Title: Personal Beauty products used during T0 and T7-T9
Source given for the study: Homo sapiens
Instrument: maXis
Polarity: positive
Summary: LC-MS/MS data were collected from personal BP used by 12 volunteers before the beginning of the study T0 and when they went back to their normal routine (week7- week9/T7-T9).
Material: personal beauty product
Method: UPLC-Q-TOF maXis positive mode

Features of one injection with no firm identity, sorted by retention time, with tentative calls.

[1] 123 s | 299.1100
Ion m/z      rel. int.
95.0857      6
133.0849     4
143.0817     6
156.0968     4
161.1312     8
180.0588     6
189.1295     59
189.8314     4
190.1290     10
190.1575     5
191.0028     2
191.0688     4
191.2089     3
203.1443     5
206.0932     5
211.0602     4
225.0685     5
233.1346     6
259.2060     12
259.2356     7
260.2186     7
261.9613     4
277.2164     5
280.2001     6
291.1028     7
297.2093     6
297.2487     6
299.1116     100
The ion is C12H20NaO7+. This ion alone may not settle the call.

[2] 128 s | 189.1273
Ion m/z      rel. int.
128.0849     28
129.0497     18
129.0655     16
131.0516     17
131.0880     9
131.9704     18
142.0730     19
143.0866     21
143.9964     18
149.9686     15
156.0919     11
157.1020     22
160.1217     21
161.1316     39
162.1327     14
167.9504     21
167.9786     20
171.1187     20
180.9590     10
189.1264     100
Best ion formula, uncertain: C13H17O+. Some main peaks are unassigned, so the spectrum may be mixed.

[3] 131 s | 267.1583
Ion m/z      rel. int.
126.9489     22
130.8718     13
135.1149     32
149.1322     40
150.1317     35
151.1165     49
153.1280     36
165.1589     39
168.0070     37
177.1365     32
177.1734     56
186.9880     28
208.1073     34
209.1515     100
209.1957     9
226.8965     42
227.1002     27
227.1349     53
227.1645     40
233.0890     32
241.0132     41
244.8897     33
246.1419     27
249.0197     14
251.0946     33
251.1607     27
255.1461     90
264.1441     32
Precursor loses C5H8O4 to 135.1149. Fragments with one fitting formula: 149.1322 C11H17+.
